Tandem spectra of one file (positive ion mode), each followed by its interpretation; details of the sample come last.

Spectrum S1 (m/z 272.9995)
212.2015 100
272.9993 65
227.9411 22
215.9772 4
Likely inorganic or metal-containing ion. (p = 0.80). tR 3.8 min.

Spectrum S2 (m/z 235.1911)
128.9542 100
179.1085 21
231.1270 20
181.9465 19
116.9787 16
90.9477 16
Best ion formula, uncertain: C12H27O4+. This scan alone may not settle the call. tR 3.9 min.

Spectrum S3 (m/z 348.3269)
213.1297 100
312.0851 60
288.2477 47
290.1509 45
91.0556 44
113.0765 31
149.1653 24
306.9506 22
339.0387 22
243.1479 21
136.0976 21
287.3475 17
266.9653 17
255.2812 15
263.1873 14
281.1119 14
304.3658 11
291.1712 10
The ion is C23H42NO+. This scan alone may not settle the call. Some main peaks are unassigned, so the spectrum may be mixed. tR 3.9 min.

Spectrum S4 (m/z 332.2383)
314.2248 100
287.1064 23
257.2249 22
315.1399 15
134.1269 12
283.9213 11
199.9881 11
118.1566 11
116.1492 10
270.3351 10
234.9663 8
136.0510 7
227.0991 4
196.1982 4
Best ion formula, uncertain: C24H30N+. This scan alone may not settle the call. tR 4.0 min.

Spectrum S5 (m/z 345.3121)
284.2592 100 C17H34NO2+ (C2H7NO lost)
345.3129 14 precursor
266.2488 7 C17H32NO+ (C2H9NO2 lost)
104.9926 7
Best ion formula, uncertain: C19H41N2O3+. (p = 0.54). tR 4.0 min.
Candidates for C19H40N2O3 [M+H]+, with the chance of each: C[N+](C)([O-])CCCNC(=O)CCCCCCCCCCCCCO (in silico) 13%; not listed 87%

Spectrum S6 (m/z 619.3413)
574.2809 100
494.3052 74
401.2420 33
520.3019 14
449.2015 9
Best ion formula, uncertain: C37H43N6O3+. This scan alone may not settle the call. tR 4.0 min.

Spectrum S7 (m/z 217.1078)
217.1072 100 precursor
155.0707 40 C8H11O3+ (C2H6O2 lost)
173.0815 27 C8H13O4+ (C2H4O lost)
111.0445 16 C6H7O2+
199.0980 5 C10H15O4+ (H2O lost)
152.1397 3
141.9279 3
105.1181 2
Best ion formula, uncertain: C10H17O5+. This spectrum alone may not be enough to confirm it. (p = 0.53). tR 4.0 min.
Candidates, with the chance of each: bis(2-hydroxyethyl) hexanedioate, O=C(CCCCC(=O)OCCO)OCCO as [M+H-H2O]+ 6%; Lactone G (AA-DEG), O=C1CCCCC(=O)OCCOCCO1 as [M+H]+ 6%; 6-[2-(2-hydroxyethoxy)ethoxy]-6-oxohexanoic acid, O=C(O)CCCCC(=O)OCCOCCO as [M+H-H2O]+ 4%; not listed 84%

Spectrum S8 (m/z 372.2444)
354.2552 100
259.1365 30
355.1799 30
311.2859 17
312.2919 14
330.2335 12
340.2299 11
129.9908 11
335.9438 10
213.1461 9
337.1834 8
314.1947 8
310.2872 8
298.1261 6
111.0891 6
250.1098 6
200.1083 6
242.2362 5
Precursor loses C2H2O to 330.2335. tR 4.1 min.

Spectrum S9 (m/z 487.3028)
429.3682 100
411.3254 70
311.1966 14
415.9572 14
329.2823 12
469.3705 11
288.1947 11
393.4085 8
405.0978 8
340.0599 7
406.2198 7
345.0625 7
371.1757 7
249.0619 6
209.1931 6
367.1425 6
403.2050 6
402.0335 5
Best ion formula, uncertain: C24H43N2O8+. This ion alone may not settle the call. Some main peaks are unassigned, so the spectrum may be mixed. tR 4.1 min.

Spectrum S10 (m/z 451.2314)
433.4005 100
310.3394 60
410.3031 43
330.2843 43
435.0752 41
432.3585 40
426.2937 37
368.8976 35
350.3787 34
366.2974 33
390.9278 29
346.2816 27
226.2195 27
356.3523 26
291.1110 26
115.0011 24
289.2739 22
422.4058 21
The ion is C22H36NaO8+. This ion alone may not settle the call. Some main peaks are unassigned, so the spectrum may be mixed. tR 4.1 min.

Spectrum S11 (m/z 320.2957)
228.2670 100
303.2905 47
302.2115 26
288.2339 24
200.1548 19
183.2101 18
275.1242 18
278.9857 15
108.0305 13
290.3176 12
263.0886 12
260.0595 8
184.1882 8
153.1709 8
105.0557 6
Best ion formula, uncertain: C21H38NO+. This scan alone may not settle the call. tR 4.2 min.

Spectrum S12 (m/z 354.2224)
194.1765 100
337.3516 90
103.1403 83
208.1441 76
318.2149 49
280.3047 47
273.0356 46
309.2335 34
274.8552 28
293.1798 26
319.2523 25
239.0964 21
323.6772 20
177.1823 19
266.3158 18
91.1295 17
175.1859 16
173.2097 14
Best ion formula, uncertain: C26H28N+. This scan alone may not settle the call. Some main peaks are unassigned, so the spectrum may be mixed. tR 4.2 min.

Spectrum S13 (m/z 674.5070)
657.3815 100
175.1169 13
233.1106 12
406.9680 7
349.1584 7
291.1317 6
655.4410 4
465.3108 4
The ion is C33H72NO12+. This scan alone may not settle the call. Some main peaks are unassigned, so the spectrum may be mixed. tR 4.2 min.

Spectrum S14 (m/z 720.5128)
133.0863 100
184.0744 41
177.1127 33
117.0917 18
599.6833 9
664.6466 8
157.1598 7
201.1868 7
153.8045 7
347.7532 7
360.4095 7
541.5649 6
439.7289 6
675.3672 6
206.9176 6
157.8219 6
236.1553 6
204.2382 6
Low-mass fragments fit 133.0863 C6H13O3+, 117.0917 C6H13O2+. Possible markers: 133.0863 (polyethylene glycol unit). Formula candidates: C45H71NO4P+ (score 0.16, explains 44%). tR 4.2 min.

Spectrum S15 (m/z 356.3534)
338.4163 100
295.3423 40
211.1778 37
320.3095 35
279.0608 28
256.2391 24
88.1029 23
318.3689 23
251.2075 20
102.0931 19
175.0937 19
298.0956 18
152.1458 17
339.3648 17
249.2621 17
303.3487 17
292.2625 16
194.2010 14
Best ion formula, uncertain: C22H46NO2+. Some main peaks are unassigned, so the spectrum may be mixed. tR 4.3 min.

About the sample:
Source: Homo sapiens
MS platform: LTQ Orbitrap Velos
Strain: HEK293T
Treatment: GFP plasmid
Time: 48 h
Material: cells
Title: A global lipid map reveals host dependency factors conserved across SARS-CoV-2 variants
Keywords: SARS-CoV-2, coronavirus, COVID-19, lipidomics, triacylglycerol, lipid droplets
